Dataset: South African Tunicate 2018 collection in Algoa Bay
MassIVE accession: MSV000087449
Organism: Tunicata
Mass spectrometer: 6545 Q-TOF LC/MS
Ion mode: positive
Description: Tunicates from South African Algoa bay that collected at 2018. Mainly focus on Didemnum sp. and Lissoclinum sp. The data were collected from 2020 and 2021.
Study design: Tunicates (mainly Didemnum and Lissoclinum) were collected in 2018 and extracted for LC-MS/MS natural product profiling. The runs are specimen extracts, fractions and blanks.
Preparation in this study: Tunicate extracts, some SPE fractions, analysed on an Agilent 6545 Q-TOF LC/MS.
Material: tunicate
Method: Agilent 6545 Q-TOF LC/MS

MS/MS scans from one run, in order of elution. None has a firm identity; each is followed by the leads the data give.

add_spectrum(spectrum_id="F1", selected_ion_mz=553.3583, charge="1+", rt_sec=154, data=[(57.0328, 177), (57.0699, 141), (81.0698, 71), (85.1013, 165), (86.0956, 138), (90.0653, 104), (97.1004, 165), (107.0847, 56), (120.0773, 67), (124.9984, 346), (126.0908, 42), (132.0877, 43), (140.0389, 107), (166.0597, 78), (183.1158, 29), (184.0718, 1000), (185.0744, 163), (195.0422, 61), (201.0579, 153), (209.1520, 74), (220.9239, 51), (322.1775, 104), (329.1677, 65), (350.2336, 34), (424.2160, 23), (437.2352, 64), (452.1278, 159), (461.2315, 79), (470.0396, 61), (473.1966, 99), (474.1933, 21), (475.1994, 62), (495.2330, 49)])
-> Fragments with one fitting formula: 107.0847 C8H11+, 97.1004 C7H13+, 86.0956 C5H12N+, 85.1013 C6H13+, 81.0698 C6H9+, 57.0699 C4H9+, 57.0328 C3H5O+. No formula scored well. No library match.

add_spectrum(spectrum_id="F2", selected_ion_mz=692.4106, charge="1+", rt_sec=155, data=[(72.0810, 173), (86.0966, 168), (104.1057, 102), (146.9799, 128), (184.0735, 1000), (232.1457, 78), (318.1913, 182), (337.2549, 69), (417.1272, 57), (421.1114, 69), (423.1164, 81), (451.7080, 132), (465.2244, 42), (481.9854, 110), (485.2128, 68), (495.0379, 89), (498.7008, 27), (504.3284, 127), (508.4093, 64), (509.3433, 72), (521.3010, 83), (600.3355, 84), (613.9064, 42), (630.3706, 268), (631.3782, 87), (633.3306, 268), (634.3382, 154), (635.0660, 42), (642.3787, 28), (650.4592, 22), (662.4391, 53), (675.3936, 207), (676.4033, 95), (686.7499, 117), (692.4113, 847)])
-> Likely formula C34H62NO11P ([M+H]+, ion C34H63NO11P+). This scan alone may not settle the call.
Assigned peaks: 72.0810 = C4H10N+ | 86.0966 = C5H12N+ | 146.9799 = C3HNO6+• | 318.1913 = C15H28NO6+ | 465.2244 = C21H38O9P+ | 485.2128 = C20H38O11P+ | 504.3284 = C22H51NO9P+ loss of C12H12O2 | 508.4093 = C27H59NO5P+ loss of C7H4O6 | 634.3382 = C30H53NO11P+ loss of C4H10 | 692.4113 = precursor

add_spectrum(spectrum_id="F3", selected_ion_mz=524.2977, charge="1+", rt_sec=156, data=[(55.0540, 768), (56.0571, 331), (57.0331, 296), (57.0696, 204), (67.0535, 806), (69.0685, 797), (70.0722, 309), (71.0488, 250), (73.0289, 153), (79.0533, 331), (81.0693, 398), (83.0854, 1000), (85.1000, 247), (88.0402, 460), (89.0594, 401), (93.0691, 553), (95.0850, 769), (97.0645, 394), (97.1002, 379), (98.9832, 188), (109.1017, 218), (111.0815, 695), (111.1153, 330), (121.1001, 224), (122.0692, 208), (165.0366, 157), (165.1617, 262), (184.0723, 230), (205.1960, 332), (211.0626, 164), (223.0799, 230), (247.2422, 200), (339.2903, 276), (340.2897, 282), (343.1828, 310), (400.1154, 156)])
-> Likely formula C24H46NO9P ([M+H]+, ion C24H47NO9P+). Likely class: Glycerophospholipids. This scan alone may not settle the call.
Assigned peaks: 55.0540 = C4H7+ | 57.0331 = C3H5O+ | 57.0696 = C4H9+ | 67.0535 = C5H7+ | 71.0488 = C4H7O+ | 73.0289 = C3H5O2+ | 79.0533 = C6H7+ | 81.0693 = C6H9+ | 83.0854 = C6H11+ | 88.0402 = C3H6NO2+ | 89.0594 = C4H9O2+ | 93.0691 = C7H9+ | 95.0850 = C7H11+ | 97.0645 = C6H9O+ | 97.1002 = C7H13+ | 98.9832 = H4O4P+ | 109.1017 = C8H13+ | 121.1001 = C9H13+ | 205.1960 = C15H25+ | 211.0626 = C13H9NO2+• | 247.2422 = C18H31+ | 339.2903 = C21H39O3+ loss of C3H8NO6P

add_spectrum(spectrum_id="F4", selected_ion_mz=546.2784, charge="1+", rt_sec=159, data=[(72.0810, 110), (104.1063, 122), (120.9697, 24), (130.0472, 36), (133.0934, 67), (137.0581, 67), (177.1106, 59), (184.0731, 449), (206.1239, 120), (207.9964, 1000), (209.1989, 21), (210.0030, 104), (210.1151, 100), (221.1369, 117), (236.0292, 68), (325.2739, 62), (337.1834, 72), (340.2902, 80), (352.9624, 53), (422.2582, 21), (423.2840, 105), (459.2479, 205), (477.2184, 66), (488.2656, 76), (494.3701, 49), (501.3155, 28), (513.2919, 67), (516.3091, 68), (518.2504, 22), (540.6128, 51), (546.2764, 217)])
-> Composition C24H46NNaO9P+; not identified further. This ion alone may not settle the call.

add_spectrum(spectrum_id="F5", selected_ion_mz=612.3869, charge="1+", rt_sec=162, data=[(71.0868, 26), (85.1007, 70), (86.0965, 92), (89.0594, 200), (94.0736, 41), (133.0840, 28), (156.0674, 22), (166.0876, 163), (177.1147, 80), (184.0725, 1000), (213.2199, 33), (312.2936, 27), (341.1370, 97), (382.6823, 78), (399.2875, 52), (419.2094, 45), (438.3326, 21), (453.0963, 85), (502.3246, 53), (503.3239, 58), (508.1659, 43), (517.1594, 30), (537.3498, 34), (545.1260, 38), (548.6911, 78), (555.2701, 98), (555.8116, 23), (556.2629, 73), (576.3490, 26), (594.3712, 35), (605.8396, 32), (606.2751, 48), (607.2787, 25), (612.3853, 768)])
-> Tentative composition C29H59NO10P+. Likely class: Glycerophospholipids. This scan alone may not settle the call.
Assigned peaks: 85.1007 = C6H13+ | 86.0965 = C5H12N+ | 89.0594 = C4H9O2+ | 341.1370 = C13H26O8P+ | 612.3853 = precursor

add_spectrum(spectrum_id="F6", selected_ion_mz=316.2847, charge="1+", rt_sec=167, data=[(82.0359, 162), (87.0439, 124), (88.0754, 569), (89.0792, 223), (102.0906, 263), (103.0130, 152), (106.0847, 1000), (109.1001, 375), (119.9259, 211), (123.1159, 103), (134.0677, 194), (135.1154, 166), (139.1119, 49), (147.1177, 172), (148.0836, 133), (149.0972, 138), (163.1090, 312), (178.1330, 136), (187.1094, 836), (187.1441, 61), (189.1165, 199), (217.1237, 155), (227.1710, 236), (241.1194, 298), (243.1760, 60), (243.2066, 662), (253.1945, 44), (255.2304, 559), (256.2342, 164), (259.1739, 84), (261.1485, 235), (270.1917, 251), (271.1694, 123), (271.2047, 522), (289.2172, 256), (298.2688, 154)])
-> Composition C18H38NO3+; not identified further. Much of the strong signal is not assigned to this ion.

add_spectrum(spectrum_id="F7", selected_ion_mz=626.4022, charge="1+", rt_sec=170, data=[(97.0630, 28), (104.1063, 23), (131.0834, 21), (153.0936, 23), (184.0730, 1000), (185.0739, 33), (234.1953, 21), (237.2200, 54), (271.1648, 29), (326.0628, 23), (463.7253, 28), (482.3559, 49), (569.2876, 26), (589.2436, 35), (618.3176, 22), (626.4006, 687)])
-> Candidate ion formulas, none certain: C35H57NNaO7+ 0.09. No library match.

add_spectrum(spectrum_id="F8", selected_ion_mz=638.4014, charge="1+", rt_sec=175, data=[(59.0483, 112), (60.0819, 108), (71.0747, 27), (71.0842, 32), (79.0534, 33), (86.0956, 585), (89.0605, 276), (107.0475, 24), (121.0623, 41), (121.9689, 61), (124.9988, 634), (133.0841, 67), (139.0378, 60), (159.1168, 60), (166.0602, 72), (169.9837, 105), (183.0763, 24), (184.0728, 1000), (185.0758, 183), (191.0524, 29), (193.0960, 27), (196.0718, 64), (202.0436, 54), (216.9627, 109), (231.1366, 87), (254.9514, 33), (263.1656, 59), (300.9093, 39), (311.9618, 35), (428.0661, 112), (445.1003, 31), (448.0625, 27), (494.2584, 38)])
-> Fragments with one fitting formula: 159.1168 C12H15+, 89.0605 C4H9O2+, 86.0956 C5H12N+, 59.0483 C3H7O+. Often a marker: 89.0605 (polyethylene glycol unit); isomers are possible. Candidate ion formulas, none certain: C33H56N3O9+ 0.08. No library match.

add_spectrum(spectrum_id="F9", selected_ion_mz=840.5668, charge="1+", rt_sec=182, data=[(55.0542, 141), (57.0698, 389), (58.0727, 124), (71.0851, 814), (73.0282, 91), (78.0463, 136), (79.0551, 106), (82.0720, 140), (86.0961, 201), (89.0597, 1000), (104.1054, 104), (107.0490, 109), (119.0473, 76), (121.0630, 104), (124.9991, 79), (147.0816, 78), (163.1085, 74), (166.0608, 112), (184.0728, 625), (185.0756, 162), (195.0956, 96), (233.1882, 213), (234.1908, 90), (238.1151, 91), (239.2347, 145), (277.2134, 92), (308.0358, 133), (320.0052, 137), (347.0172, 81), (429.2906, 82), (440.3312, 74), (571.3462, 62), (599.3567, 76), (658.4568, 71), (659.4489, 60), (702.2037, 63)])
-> Fragments with one fitting formula: 89.0597 C4H9O2+, 86.0961 C5H12N+, 79.0551 C6H7+, 73.0282 C3H5O2+, 71.0851 C5H11+, 57.0698 C4H9+, 55.0542 C4H7+. Often a marker: 89.0597 (polyethylene glycol unit); isomers are possible. No formula scored well. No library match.

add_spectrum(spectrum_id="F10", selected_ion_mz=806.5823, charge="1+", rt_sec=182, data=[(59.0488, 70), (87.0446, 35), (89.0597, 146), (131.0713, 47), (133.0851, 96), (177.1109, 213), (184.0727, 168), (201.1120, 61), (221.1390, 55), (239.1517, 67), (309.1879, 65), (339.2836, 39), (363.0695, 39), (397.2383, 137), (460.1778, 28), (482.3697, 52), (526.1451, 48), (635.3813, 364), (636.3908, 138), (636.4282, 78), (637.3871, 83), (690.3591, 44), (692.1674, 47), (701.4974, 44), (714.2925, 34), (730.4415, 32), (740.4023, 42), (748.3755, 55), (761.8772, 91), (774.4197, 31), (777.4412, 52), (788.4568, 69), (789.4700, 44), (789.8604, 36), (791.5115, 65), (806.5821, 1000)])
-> Fragments with one fitting formula: 89.0597 C4H9O2+, 87.0446 C4H7O2+, 59.0488 C3H7O+. Often a marker: 89.0597 (polyethylene glycol unit); isomers are possible. No formula scored well. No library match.

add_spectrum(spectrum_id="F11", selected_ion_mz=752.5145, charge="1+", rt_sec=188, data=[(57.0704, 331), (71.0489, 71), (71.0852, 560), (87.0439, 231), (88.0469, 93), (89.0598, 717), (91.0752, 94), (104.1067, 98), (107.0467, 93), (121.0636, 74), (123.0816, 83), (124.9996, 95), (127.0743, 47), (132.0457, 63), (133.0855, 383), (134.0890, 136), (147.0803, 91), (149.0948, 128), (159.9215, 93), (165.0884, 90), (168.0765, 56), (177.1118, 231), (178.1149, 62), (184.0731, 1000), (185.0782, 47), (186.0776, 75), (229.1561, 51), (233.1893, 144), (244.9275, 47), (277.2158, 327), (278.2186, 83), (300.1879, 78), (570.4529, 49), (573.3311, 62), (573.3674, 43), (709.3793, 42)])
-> Fragments with one fitting formula: 168.0765 C7H10N3O2+, 104.1067 C5H14NO+, 91.0752 C4H11O2+, 89.0598 C4H9O2+, 87.0439 C4H7O2+, 71.0852 C5H11+, 57.0704 C4H9+. Often a marker: 89.0598 (polyethylene glycol unit); isomers are possible. No formula scored well. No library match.

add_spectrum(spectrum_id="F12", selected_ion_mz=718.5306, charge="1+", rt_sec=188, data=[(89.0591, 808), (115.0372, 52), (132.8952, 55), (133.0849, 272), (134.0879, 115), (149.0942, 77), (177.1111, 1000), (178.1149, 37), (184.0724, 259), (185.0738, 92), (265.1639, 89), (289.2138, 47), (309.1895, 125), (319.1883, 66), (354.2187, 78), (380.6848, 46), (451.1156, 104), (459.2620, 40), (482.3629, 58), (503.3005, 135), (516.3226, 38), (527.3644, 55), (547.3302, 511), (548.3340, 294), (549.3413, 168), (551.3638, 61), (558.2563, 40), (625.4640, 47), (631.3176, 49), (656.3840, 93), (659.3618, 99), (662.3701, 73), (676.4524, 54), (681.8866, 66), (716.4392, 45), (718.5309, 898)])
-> Likely formula C35H72O13 ([M+NH4]+, ion C35H76NO13+). Likely class: Organooxygen compounds.
Possible structures for C35H72O13 [M+NH4]+ (probability): CCCCCCCCCCCOCCOCCOCCOCCOCCOCCOCCOCCOCCOCCOCCOCCO, p=0.20 | something else, p=0.80
Assigned peaks: 89.0591 = C4H9O2+ | 133.0849 = C6H13O3+ | 177.1111 = C8H17O4+ | 265.1639 = C12H25O6+ | 309.1895 = C14H29O7+ | 547.3302 = C24H51O13+ loss of C11H25N | 718.5309 = precursor

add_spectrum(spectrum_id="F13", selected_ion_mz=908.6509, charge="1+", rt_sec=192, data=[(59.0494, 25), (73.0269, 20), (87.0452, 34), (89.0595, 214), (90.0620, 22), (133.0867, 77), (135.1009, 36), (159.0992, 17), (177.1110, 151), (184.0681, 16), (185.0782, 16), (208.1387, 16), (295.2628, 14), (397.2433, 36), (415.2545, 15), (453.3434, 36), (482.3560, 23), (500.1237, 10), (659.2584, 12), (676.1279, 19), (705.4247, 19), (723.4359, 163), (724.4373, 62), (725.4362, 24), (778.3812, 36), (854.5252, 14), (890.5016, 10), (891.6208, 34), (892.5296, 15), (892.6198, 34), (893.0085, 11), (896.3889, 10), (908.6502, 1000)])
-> Tentative composition C44H94NO17+.
Possible structures for C44H90O17 [M+NH4]+ (probability): CCCCCCCCCCCCOCCOCCOCCOCCOCCOCCOCCOCCOCCOCCOCCOCCOCCOCCOCCOCCO, p=0.38 | something else, p=0.62
Assigned peaks: 59.0494 = C3H7O+ | 89.0595 = C4H9O2+ | 133.0867 = C6H13O3+ | 135.1009 = C6H15O3+ | 295.2628 = C19H35O2+ | 397.2433 = C18H37O9+ | 415.2545 = C18H39O10+ | 453.3434 = C23H49O8+ | 482.3560 = C35H46O+• | 723.4359 = C32H67O17+ loss of C12H27N | 891.6208 = C44H91O17+ loss of NH3 | 892.6198 = C43H90NO17+ loss of CH4 | 908.6502 = precursor

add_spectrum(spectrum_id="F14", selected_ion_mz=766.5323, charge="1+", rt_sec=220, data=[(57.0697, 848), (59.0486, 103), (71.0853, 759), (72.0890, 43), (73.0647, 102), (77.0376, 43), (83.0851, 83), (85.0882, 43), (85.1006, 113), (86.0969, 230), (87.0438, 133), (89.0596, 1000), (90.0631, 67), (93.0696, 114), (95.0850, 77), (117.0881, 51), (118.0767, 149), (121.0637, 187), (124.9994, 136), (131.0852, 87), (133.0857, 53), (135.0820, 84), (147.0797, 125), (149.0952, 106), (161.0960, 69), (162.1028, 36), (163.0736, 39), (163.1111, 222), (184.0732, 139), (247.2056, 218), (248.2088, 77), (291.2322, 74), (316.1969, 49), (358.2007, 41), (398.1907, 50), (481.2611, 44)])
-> Tentative composition C39H76NO13+. This scan alone may not settle the call.
Assigned peaks: 57.0697 = C4H9+ | 59.0486 = C3H7O+ | 71.0853 = C5H11+ | 73.0647 = C4H9O+ | 77.0376 = C6H5+ | 83.0851 = C6H11+ | 85.1006 = C6H13+ | 87.0438 = C4H7O2+ | 89.0596 = C4H9O2+ | 93.0696 = C7H9+ | 95.0850 = C7H11+ | 118.0767 = C9H10+• | 131.0852 = C10H11+ | 133.0857 = C6H13O3+ | 147.0797 = C10H11O+ | 149.0952 = C10H13O+ | 161.0960 = C11H13O+ | 163.1111 = C11H15O+ | 247.2056 = C17H27O+ | 291.2322 = C19H31O2+ | 358.2007 = C21H28NO4+

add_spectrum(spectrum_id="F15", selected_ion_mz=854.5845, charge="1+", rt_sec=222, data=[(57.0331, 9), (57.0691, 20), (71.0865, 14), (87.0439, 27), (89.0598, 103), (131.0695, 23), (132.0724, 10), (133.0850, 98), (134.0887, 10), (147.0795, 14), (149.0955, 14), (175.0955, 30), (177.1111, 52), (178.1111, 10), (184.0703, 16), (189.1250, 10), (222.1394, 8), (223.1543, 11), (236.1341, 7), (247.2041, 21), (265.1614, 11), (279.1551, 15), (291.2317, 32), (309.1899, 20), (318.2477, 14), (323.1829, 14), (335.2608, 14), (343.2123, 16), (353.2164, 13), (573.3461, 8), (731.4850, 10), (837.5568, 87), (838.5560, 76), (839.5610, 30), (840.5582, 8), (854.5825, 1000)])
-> Tentative composition C43H84NO15+.
Assigned peaks: 57.0331 = C3H5O+ | 57.0691 = C4H9+ | 71.0865 = C5H11+ | 87.0439 = C4H7O2+ | 89.0598 = C4H9O2+ | 131.0695 = C6H11O3+ | 133.0850 = C6H13O3+ | 147.0795 = C10H11O+ | 149.0955 = C10H13O+ | 175.0955 = C8H15O4+ | 177.1111 = C8H17O4+ | 223.1543 = C10H23O5+ | 247.2041 = C17H27O+ | 291.2317 = C19H31O2+ | 309.1899 = C14H29O7+ | 335.2608 = C24H33N+• | 343.2123 = C18H31O6+ | 353.2164 = C16H33O8+ | 573.3461 = C26H53O13+ | 837.5568 = C43H81O15+ loss of NH3 | 838.5560 = C42H80NO15+ loss of CH4 | 854.5825 = precursor
